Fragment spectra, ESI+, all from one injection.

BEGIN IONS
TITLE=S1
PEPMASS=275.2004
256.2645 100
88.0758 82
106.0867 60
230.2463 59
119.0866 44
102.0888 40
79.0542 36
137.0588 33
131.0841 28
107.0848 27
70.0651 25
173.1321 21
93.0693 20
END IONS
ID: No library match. No confident formula. Low-mass fragments fit 173.1321 C13H17+, 107.0848 C8H11+, 93.0693 C7H9+, 79.0542 C6H7+, 70.0651 C4H8N+. Eluted at 5.2 min.

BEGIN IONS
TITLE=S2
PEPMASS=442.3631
298.2376 100 C17H32NO3+ (C7H16N2O lost)
425.3368 71 C24H45N2O4+ (NH3 lost)
442.3660 70 precursor
284.2184 28
426.3406 26
299.2399 23
424.2711 19
128.1062 16 C7H14NO+
253.0869 13
310.2353 11
142.1223 11 C8H16NO+
440.2846 11
237.1108 11
279.1035 11
159.1174 10 C12H15+
136.0727 10
126.0888 9
255.1067 9
422.2532 9
105.0709 9 C8H9+
161.0957 9 C11H13O+
182.1155 9
133.0618 9 C4H9N2O3+
125.0952 8 C8H13O+
107.0486 8 C7H7O+
79.0539 8 C6H7+
84.0776 8
120.0872 8
124.1138 8
293.2082 8
143.0878 8
250.0947 7
119.0862 7 C9H11+
201.1292 7
162.0956 7
425.2669 7
END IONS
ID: Likely formula C24H47N3O4 ([M+H]+, ion C24H48N3O4+). A better scan would help confirm this. Confidence 0.77. Eluted at 4.5 min.

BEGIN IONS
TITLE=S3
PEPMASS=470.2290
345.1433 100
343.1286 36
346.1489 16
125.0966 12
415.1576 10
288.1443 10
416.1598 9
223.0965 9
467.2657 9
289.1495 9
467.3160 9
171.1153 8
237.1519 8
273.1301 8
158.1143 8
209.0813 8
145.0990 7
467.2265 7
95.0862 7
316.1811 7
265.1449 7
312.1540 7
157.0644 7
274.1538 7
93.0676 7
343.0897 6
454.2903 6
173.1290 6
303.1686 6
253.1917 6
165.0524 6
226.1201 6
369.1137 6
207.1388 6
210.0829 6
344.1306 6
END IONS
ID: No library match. No confident formula. Low-mass fragments fit 125.0966 C8H13O+, 95.0862 C7H11+. Eluted at 4.4 min.

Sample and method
Sample origin: Ceratotherium simum simum
MS platform: maXis
Preparation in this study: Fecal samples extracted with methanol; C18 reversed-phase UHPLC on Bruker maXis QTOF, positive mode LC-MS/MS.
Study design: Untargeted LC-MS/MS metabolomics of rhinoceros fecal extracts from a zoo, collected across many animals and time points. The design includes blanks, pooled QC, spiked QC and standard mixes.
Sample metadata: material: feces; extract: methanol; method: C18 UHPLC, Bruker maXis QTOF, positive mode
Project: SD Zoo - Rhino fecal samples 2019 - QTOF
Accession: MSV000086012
